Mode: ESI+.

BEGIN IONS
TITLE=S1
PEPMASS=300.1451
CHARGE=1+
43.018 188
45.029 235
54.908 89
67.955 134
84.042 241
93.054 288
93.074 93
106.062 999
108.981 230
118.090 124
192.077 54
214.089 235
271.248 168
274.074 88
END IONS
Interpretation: Small ions: 93.054 C3H9O3+, 43.018 C2H3O+. RT = 181 s

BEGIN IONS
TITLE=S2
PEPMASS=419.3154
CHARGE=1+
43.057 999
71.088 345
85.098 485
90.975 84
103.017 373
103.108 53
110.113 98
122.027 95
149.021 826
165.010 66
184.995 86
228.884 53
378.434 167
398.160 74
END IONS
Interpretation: C26H43O4+; most likely C26H42O4 as [M+H]+. No structure assigned. Some main peaks are unassigned, so the spectrum may be mixed. RT = 218 s

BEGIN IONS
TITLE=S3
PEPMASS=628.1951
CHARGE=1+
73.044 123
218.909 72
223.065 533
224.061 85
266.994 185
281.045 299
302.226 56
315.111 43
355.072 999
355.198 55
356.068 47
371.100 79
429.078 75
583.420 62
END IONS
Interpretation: Reads as siloxane background ion. RT = 199 s

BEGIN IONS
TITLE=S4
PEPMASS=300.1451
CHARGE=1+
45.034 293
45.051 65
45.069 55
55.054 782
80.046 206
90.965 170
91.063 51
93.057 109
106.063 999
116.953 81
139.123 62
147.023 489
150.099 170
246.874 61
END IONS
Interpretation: Small ions: 139.123 C8H15N2+, 55.054 C4H7+. RT = 258 s

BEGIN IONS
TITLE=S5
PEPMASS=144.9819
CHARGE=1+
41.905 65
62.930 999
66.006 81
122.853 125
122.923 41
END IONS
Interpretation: Ion formula probably C2H7ClO3P+. Some main peaks are unassigned, so the spectrum may be mixed. RT = 109 s

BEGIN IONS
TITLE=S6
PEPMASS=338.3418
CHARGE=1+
43.054 698 C3H7+
53.041 355
55.054 776 C4H7+
57.070 999 C4H9+
67.056 341
69.068 231
83.082 685
97.064 747 C6H9O+
97.101 217 C7H13+
109.096 188
114.090 452 C6H12NO+
135.114 369
147.078 224
198.939 224
END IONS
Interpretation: C22H44NO+; most likely C22H43NO as [M+H]+. No structure assigned. RT = 201 s

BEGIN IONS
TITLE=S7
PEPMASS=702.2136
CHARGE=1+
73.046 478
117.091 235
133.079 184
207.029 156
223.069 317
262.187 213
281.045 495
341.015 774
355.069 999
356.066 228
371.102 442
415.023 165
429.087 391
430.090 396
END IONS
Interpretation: Reads as siloxane background ion. RT = 221 s

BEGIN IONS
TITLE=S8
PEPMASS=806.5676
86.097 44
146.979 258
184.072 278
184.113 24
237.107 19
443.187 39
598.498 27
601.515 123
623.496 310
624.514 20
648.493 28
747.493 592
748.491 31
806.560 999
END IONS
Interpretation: Neutral losses: C3H9N to 747.493. Small ions: 86.097 C5H12N+. RT = 300 s

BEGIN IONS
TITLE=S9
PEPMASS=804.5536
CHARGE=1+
86.097 52 C5H12N+
133.100 22 C10H13+
146.982 198 C2H5NaO4P+
184.066 21
465.229 19
465.290 19
502.342 17
599.502 38
621.484 334
621.916 13
622.474 16
745.477 484 C41H71NaO8P+
746.470 59 C40H70NNaO8P+
804.551 999 precursor
END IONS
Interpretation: C44H80NNaO8P+; most likely C44H80NO8P as [M+Na]+. No structure assigned. Likely class: Glycerophospholipids. RT = 274 s

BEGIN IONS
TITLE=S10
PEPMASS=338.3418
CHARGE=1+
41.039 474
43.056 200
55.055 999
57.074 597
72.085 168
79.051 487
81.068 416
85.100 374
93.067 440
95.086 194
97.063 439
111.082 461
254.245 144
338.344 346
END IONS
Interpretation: Ion formula probably C22H44NO+. Some main peaks are unassigned, so the spectrum may be mixed. RT = 210 s

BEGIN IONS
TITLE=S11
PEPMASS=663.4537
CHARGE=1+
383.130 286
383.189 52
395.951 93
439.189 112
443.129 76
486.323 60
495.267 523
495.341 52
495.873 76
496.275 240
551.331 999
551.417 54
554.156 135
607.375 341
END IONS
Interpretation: Composition C42H64O4P+; not identified further. RT = 358 s

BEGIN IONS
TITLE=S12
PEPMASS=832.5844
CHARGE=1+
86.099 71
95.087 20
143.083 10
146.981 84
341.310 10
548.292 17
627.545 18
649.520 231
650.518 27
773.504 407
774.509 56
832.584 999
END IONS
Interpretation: Ion formula probably C46H84NNaO8P+. A better scan would help confirm this. RT = 328 s

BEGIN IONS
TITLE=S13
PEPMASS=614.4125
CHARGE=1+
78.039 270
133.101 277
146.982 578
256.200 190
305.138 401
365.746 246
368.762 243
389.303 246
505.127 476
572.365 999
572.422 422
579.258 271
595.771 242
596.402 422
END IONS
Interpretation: Neutral losses: H2O to 596.402, C3H6 to 572.365. Small ions: 133.101 C10H13+. RT = 255 s

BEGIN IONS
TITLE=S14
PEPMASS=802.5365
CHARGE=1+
176.119 131 C12H16O+•
190.845 81
225.074 83 C9H14NaO5+
549.379 282
597.457 191
619.469 999
619.858 91
620.502 191
620.587 113 C42H77NaO+•
664.602 182
726.341 172
743.468 586
744.444 94
744.880 312
END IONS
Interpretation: Ion formula probably C44H78NNaO8P+. Likely class: Glycerophospholipids. RT = 253 s

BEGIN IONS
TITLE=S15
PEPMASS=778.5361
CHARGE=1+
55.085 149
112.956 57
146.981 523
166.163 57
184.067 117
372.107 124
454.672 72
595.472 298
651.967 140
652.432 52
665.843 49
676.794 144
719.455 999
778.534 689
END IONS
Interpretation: Composition C42H78NNaO8P+; not identified further. RT = 270 s

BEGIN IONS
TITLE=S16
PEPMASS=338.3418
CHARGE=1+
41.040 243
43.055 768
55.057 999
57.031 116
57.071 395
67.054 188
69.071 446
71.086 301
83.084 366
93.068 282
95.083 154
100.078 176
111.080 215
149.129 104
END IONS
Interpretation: Ion formula probably C22H44NO+. A better scan would help confirm this. RT = 218 s

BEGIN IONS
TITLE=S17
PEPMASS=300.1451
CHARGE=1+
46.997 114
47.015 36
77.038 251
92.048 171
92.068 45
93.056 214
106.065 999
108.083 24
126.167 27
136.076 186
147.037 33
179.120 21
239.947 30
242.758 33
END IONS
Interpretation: Small ions: 136.076 C8H10NO+, 106.065 C7H8N+, 77.038 C6H5+. Tentative formulas, best first: C14H22NO6+ (39% of fragment height). RT = 131 s

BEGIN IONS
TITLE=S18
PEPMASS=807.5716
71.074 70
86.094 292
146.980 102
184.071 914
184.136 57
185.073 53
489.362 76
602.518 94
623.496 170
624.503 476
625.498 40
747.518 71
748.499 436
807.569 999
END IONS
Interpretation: Ion formula probably C44H82NNaO8P+. Likely class: Glycerophospholipids. The selected precursor is its M+1 isotope peak. RT = 308 s

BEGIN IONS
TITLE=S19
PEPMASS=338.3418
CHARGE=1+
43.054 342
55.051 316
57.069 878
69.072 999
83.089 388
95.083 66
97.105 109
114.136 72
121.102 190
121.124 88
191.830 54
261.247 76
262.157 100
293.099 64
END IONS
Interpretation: Composition C22H44NO+; not identified further. A better scan would help confirm this. RT = 227 s

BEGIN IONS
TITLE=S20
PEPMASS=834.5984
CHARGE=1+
86.097 68 C5H12N+
140.039 29
146.987 55
629.546 21 C39H74NaO4+
651.535 277
652.521 41
674.696 31
741.388 29
749.763 44
775.441 22
775.531 322
776.530 39 C43H78NaO8P+•
802.181 43
834.600 999 precursor
END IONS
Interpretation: Ion formula probably C46H86NNaO8P+. Likely class: Glycerophospholipids. RT = 348 s

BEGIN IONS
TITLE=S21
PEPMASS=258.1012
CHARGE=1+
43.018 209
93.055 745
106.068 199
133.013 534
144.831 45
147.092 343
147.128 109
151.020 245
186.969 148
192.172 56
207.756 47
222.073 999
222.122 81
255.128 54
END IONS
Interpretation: Small ions: 93.055 C3H9O3+, 43.018 C2H3O+. RT = 124 s

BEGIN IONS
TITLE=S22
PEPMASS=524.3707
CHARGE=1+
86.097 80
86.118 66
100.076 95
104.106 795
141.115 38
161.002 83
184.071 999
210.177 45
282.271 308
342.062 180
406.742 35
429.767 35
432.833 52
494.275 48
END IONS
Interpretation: Composition C26H55NO7P+; not identified further. RT = 145 s

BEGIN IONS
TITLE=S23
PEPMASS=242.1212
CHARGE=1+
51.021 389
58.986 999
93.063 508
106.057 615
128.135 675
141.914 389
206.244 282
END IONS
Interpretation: Ion formula probably C12H20NO2S+. A better scan would help confirm this. Some main peaks are unassigned, so the spectrum may be mixed. RT = 213 s

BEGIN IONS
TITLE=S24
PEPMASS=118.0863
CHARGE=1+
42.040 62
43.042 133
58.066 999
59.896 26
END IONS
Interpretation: Composition C5H12NO2+; not identified further. RT = 252 s

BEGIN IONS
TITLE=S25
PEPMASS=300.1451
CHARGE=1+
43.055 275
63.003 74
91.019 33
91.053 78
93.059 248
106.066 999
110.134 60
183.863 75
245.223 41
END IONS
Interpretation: Small ions: 106.066 C7H8N+, 43.055 C3H7+. Tentative formulas, best first: C14H22NO6+ (38% of fragment height). RT = 171 s

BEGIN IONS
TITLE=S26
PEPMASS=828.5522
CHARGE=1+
83.082 12
86.097 44 C5H12N+
146.979 74
394.796 12
478.324 18
623.502 38
645.482 311
646.489 21
769.477 565 C43H71NaO8P+
770.466 46
828.552 999 precursor
END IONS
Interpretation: C46H80NNaO8P+; most likely C46H80NO8P as [M+Na]+. No structure assigned. Likely class: Glycerophospholipids. RT = 282 s

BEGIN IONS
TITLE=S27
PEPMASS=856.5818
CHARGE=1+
67.060 18
69.070 18 C5H9+
71.086 47 C5H11+
86.097 105
146.981 27 C2H5NaO4P+
651.533 30
673.519 279
674.524 16
797.510 409 C45H75NaO8P+
797.655 27
798.206 12
798.523 62
799.492 13
856.583 999 precursor
END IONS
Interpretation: C48H84NNaO8P+; most likely C48H84NO8P as [M+Na]+. No structure assigned. Likely class: Glycerophospholipids. RT = 319 s

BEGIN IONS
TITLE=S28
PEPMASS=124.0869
40.021 52
42.034 999 C2H4N+
96.048 38
END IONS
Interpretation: C6H10N3+; most likely C6H9N3 as [M+H]+. No structure assigned. RT = 266 s.
Ranked candidates for C6H9N3 [M+H]+: benzene-1,3,5-triamine, Nc1cc(N)cc(N)c1 0.30 | 3,3'-Iminobispropanenitrile, N#CCCNCCC#N 0.11 | benzene-1,2,4-triamine, Nc1ccc(N)c(N)c1 0.06 | 2-amino-4,6-dimethylpyrimidine, Cc1cc(C)nc(N)n1 0.05 | other 0.48

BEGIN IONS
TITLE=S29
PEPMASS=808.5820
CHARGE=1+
86.096 246 C5H12N+
89.061 41
99.117 81 C7H15+
146.975 50
184.073 74
410.844 32
603.518 27
625.520 219 C41H69O4+
625.579 25
626.530 40
749.505 259 C41H75NaO8P+
750.476 62
753.595 29
808.585 999 precursor
END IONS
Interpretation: C44H84NNaO8P+; most likely C44H84NO8P as [M+Na]+. No structure assigned. Likely class: Glycerophospholipids. RT = 345 s

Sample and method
Species: Mus musculus
Preparation in this study: Plasma lipidomics by CSH column LC-QTOF (Agilent 6530B), positive mode, MS/MS of pooled samples.
Health: diabetic
Method: CSH lipidomics, positive mode, MS/MS, Agilent 6530B QTOF
Strain: NOD
Material: plasma
Study: Metabolomics Workbench ST000075 - GNPS - Combined Metabolomics and Lipidomics of Type 1 Diabetes (QTOF)
